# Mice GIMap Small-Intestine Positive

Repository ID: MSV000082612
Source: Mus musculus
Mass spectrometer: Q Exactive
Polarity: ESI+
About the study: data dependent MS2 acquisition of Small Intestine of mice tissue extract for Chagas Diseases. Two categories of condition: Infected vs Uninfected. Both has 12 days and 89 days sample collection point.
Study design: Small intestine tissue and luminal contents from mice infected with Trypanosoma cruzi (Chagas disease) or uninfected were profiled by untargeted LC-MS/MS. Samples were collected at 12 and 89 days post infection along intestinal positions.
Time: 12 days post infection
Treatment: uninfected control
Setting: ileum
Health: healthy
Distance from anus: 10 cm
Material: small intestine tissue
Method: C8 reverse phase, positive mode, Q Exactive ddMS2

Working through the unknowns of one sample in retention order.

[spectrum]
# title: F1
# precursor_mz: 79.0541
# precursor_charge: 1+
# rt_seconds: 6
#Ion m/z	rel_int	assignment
50.0154	2
51.0232	6	C4H3+ loss of C2H4
53.0389	44	C4H5+ loss of C2H2
55.0181	2
63.9979	1
77.0385	12
79.0541	100	C6H7+ (precursor)
Result: Composition C6H7+; not identified further. (p = 1.00)

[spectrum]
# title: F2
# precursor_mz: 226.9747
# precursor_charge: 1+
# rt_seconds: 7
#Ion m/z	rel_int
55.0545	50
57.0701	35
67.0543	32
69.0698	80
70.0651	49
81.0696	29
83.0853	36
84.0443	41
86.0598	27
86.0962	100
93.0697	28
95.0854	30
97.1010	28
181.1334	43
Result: Not annotated.

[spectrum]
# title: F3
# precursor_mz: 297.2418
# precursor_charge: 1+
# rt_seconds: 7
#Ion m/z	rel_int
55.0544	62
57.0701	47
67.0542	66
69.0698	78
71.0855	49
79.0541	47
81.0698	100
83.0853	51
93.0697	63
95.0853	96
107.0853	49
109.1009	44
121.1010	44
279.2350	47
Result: Low-mass fragments fit 121.1010 C9H13+, 109.1009 C8H13+, 107.0853 C8H11+, 95.0853 C7H11+, 93.0697 C7H9+, 83.0853 C6H11+, 81.0698 C6H9+, 79.0541 C6H7+, 71.0855 C5H11+, 69.0698 C5H9+, 67.0542 C5H7+, 57.0701 C4H9+, 55.0544 C4H7+.

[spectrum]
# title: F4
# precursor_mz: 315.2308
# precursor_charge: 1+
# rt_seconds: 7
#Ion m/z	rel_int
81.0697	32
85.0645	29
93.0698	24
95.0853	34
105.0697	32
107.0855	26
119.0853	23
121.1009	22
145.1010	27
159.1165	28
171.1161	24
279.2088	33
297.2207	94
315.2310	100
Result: Losses from the precursor: H2O to 297.2207, 2 H2O to 279.2088. Low-mass fragments fit 171.1161 C13H15+, 159.1165 C12H15+, 145.1010 C11H13+, 121.1009 C9H13+, 119.0853 C9H11+, 107.0855 C8H11+, 105.0697 C8H9+, 95.0853 C7H11+, 93.0698 C7H9+, 85.0645 C5H9O+, 81.0697 C6H9+.

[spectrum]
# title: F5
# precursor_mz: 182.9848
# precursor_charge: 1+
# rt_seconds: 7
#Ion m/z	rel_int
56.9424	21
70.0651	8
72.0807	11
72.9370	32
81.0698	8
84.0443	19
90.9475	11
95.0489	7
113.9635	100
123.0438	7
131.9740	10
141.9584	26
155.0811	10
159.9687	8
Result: Reads as inorganic or metal-containing ion. (p = 0.80)

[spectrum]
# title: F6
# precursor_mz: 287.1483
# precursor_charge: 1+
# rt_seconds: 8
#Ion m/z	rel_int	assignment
69.0334	17	C4H5O+
81.0698	8	C6H9+
93.0697	8	C7H9+
95.0854	9	C7H11+
105.0697	9	C8H9+
113.0594	100	C6H9O2+
119.0852	5	C9H11+
131.0855	6	C10H11+
143.0854	7	C11H11+
145.1010	9	C11H13+
157.1005	6	C12H13+
211.1474	5
251.1790	8
269.1891	19
Result: [M+H]+ of C14H22O6; a weak lead is C=C(C)C(=O)OCCOCCOCCOC(=O)C(=C)C or something close to it. (p = 0.51).
Ranked candidates for C14H22O6 [M+H]+: C=C(C)C(=O)OCCOCCOCCOC(=O)C(=C)C: 42% | not listed: 58%

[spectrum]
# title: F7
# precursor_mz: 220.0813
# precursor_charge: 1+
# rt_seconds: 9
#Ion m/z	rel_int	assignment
60.0446	43	C2H6NO+
72.0807	35	C4H10N+
84.0442	36	C4H6NO+
91.0539	47	C7H7+
96.0443	36	C5H6NO+
105.0698	46
107.0488	36	C7H7O+
112.0392	51	C5H6NO2+
114.0552	39	C5H8NO2+
120.0805	48
121.0647	49
124.0391	36	C6H6NO2+ loss of C2H8O4
142.0497	100	C6H8NO3+ loss of C2H6O3
174.1272	91
Result: [M+H]+ of C8H13NO6; best candidate, uncertain: CC(=O)NC1C(=O)OC(CO)C(O)C1O. (p = 0.52).
Ranked candidates for C8H13NO6 [M+H]+: CC(=O)NC1C(=O)OC(CO)C(O)C1O: 52% | CC(=O)NC1C(=O)OC(C(O)CO)C1O: 4% | not listed: 44%

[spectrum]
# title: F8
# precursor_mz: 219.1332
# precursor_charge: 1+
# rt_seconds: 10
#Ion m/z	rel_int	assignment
67.0543	18	C5H7+
72.0807	74	C4H10N+
74.0599	19	C3H8NO+
81.0697	28	C6H9+
91.0540	33	C7H7+
93.0697	34	C7H9+
95.0853	23	C7H11+
105.0698	21	C8H9+
107.0855	25	C8H11+
113.0596	34	C6H9O2+
120.0805	100	C8H10N+ loss of CH9NO4
121.1009	23
146.0599	30
219.1362	21	C9H19N2O4+ (precursor)
Result: C9H19N2O4+; most likely C9H18N2O4 as [M+H]+. No structure assigned. Likely class: Carboxylic acids and derivatives. (p = 0.79)

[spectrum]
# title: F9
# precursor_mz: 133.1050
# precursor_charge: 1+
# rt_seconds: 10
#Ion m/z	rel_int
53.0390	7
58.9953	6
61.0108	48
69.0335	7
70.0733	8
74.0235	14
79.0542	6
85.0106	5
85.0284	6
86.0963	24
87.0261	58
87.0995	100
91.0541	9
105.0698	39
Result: Composition C6H14NO2+; not identified further. The selected precursor is its M+1 isotope peak.

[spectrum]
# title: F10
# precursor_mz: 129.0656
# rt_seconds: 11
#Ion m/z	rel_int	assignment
55.0181	3
55.0545	5	C4H7+ loss of CH2N2O2
55.9347	3
56.0497	7	C3H6N+ loss of C2H3NO2
56.0578	2
58.0653	4
72.0444	2
83.0602	34	C4H7N2+ loss of CH2O2
83.0678	6
84.0443	100	C4H6NO+ loss of CH3NO
84.0806	18
86.0599	2
101.0707	3
129.0654	15	C5H9N2O2+ (precursor)
Result: [M+H-H2O]+ of C5H10N2O3; probably Glutamine, NC(=O)CCC(N)C(=O)O or a near isomer. Likely class: Carboxylic acids and derivatives. (p = 0.82).
Ranked candidates for C5H10N2O3 [M+H-H2O]+: Glutamine, NC(=O)CCC(N)C(=O)O: 48% | not listed: 52%

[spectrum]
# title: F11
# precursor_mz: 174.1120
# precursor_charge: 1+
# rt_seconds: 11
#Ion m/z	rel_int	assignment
56.0497	14	C3H6N+
60.0444	13	C2H6NO+
72.0807	24	C4H10N+
84.0443	33	C4H6NO+ loss of C4H10O2
86.0962	63	C5H12N+ loss of C3H4O3
91.0540	19	C7H7+ loss of CH9NO3
114.0547	16	C5H8NO2+ loss of C3H8O
118.0649	24
128.0491	15
128.0703	19	C6H10NO2+ loss of C2H6O
128.1068	35	C7H14NO+ loss of CH2O2
146.0598	100
159.0676	17
174.1116	18	C8H16NO3+ (precursor)
Result: C8H16NO3+; most likely C8H15NO3 as [M+H]+. No structure assigned. Likely class: Carboxylic acids and derivatives. (p = 0.89).
Ranked candidates for C8H15NO3 [M+H]+: N-acetyl-l-leucine, CC(=O)NC(CC(C)C)C(=O)O: 36% | N-Acetyl-allo-isoleucine, CCC(C)C(NC(C)=O)C(=O)O: 7% | N-acetyl-d-norleucine, CCCCC(NC(C)=O)C(=O)O: 4% | not listed: 53%

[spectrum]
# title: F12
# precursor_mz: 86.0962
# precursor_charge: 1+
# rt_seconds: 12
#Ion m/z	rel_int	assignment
53.0025	7
56.0497	5	C3H6N+ loss of C2H6
57.0576	9
58.0653	18	C3H8N+ loss of C2H4
68.0495	9
68.9971	4
69.0335	45
69.0699	37	C5H9+ loss of NH3
86.0963	100	C5H12N+ (precursor)
Result: C5H12N+; most likely C5H11N as [M+H]+. No structure assigned. (p = 0.80).
Ranked candidates for C5H11N [M+H]+: pentan-2-imine, CCCC(C)=N: 5% | Piperidine, C1CCNCC1: 5% | not listed: 90%

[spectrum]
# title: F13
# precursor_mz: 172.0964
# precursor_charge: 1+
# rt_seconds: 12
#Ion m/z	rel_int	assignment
56.0496	42	C3H6N+
70.0650	74	C4H8N+
72.0443	38	C3H6NO+
72.0807	40	C4H10N+
84.0442	100	C4H6NO+ loss of C4H8O2
85.0395	47
98.0599	41	C5H8NO+ loss of C3H6O2
113.9633	39
126.0548	48	C6H8NO2+ loss of C2H6O
126.0910	77	C7H12NO+ loss of CH2O2
126.1274	77
127.0499	61
155.0447	58
172.0987	42
Result: C8H14NO3+; most likely C8H13NO3 as [M+H]+. No structure assigned. (p = 0.75)

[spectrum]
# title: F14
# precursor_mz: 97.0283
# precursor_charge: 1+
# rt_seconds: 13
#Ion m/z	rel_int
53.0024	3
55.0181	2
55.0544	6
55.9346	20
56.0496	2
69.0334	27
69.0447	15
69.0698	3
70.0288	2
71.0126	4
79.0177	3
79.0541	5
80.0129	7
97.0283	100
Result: C5H5O2+; most likely C5H4O2 as [M+H]+. No structure assigned.

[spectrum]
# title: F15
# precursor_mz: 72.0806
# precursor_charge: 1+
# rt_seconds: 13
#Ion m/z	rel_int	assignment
53.0389	4
55.0181	7
55.0545	92	C4H7+ loss of NH3
56.0497	5	C3H6N+ loss of CH4
57.0575	31
70.0651	2
72.0807	100	C4H10N+ (precursor)
Result: Composition C4H10N+; not identified further. Possibly formed in the source. (p = 1.00)

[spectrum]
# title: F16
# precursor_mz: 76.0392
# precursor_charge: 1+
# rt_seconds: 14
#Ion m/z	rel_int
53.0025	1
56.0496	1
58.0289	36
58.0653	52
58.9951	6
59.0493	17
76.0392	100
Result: C2H6NO2+; most likely C2H5NO2 as [M+H]+. No structure assigned.

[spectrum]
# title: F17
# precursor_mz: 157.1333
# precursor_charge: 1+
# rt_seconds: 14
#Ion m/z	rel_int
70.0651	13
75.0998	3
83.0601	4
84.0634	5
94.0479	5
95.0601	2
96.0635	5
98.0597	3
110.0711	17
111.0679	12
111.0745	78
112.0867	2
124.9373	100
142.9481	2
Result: Best ion formula, uncertain: C8H17N2O+. This scan alone may not settle the call. Some main peaks are unassigned, so the spectrum may be mixed.

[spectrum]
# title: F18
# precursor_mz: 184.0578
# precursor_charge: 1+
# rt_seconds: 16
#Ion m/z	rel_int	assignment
60.0810	7	C3H10N+
71.0730	4
86.0962	39
98.9840	4
124.9997	33
125.0206	33	C4H6NaO3+ loss of C2H5NO
139.0362	5	C5H8NaO3+ loss of CH3NO
152.0315	5	C5H7NNaO3+ loss of CH4O
166.0471	100	C6H9NNaO3+ loss of H2O
184.0576	25	C6H11NNaO4+ (precursor)
Result: Best ion formula, uncertain: C6H11NNaO4+. (p = 0.57).
Ranked candidates for C6H11NO4 [M+Na]+: Glutamic acid gamma methyl ester, COC(=O)CCC(N)C(=O)O: 34% | not listed: 66%

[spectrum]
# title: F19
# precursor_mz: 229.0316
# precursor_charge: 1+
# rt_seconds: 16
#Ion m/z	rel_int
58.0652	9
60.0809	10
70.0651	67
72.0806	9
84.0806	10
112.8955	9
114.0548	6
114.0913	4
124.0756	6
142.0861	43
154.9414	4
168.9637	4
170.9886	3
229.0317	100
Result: Unknown.

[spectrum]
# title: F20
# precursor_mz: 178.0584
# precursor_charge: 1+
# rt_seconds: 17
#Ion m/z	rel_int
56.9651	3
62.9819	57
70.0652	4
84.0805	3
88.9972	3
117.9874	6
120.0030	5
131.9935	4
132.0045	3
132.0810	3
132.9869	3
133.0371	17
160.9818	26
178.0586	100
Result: Composition C6H9N3NaO2+; not identified further.

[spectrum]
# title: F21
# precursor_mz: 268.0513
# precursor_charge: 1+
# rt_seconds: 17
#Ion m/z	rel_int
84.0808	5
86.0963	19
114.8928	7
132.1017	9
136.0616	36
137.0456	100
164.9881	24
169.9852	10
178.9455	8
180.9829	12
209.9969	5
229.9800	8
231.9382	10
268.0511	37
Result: Best ion formula, uncertain: C9H15KN3O2S+. This ion alone may not settle the call.

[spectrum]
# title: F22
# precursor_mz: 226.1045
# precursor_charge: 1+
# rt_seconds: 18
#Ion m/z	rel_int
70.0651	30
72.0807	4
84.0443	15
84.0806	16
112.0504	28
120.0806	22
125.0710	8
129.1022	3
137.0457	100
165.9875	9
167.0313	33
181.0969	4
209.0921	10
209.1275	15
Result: Best ion formula, uncertain: C9H17NNaO4+.

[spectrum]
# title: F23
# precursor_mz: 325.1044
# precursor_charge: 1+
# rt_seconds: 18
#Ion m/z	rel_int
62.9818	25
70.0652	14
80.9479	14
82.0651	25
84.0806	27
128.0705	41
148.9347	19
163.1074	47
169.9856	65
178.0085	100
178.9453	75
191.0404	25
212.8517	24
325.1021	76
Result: Low-mass fragments fit 163.1074 C6H15N2O3+, 128.0705 C6H10NO2+, 84.0806 C5H10N+, 82.0651 C5H8N+, 70.0652 C4H8N+. Possible markers: 84.0806 (lysine or pipecolate immonium).

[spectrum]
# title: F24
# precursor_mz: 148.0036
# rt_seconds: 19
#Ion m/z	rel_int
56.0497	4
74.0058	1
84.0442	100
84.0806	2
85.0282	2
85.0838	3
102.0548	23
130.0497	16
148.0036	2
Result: Composition C2H7NNaO3S+; not identified further. This ion alone may not settle the call. Some main peaks are unassigned, so the spectrum may be mixed.

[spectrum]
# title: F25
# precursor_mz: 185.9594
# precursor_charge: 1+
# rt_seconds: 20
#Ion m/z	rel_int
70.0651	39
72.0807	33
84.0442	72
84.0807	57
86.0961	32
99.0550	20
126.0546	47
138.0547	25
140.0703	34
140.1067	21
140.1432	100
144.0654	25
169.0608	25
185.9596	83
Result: Not annotated.

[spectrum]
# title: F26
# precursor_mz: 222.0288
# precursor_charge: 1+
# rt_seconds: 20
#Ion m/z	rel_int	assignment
70.0651	12	C4H8N+
84.0442	12	C4H6NO+
86.0963	51	C5H12N+
104.1068	100	C5H14NO+
105.1102	81
120.0806	6
126.0546	7
138.0549	13
162.0547	27
162.9554	37	C2H5KO4P+ loss of C3H9N
186.0761	8
204.0870	7
204.1398	8
222.0302	56	C5H14KNO4P+ (precursor)
Result: Best ion formula, uncertain: C5H14KNO4P+. This ion alone may not settle the call. (p = 0.61)

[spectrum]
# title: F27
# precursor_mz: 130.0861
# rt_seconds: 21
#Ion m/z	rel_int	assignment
56.0497	4	C3H6N+ loss of C3H6O2
84.0443	100	C4H6NO+ loss of C2H6O
84.0806	17	C5H10N+ loss of CH2O2
130.0861	4	C6H12NO2+ (precursor)
Result: [M+H]+ of C6H11NO2; best candidate, uncertain: Pipecolic acid, O=C(O)C1CCCCN1. Likely class: Carboxylic acids and derivatives. (p = 0.65).
Ranked candidates for C6H11NO2 [M+H]+: Pipecolic acid, O=C(O)C1CCCCN1: 65% | not listed: 35%

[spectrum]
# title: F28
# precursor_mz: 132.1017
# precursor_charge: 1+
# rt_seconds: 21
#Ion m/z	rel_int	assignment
69.0699	6	C5H9+ loss of CH5NO2
86.0963	100	C5H12N+ loss of CH2O2
87.0549	1
90.0548	54	C3H8NO2+ loss of C3H6
132.1019	2	C6H14NO2+ (precursor)
Result: [M+H]+ of C6H13NO2; a weak lead is Leucine, CC(C)CC(N)C(=O)O or something close to it. Likely class: Carboxylic acids and derivatives. (p = 0.55).
Ranked candidates for C6H13NO2 [M+H]+: Leucine, CC(C)CC(N)C(=O)O: 55% | Isoleucine, CCC(C)C(N)C(=O)O: 6% | not listed: 39%

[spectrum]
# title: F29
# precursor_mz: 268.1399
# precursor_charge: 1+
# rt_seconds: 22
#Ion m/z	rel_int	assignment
86.0962	16	C5H12N+
110.0348	1
119.0348	1
132.0765	2
132.1017	10	C6H14NO2+
136.0616	20	C5H6N5+
137.0456	100	C5H5N4O+
169.9855	3
Result: C11H18N5O3+; most likely C11H17N5O3 as [M+H]+. No structure assigned. Likely class: Carboxylic acids and derivatives. (p = 0.90)
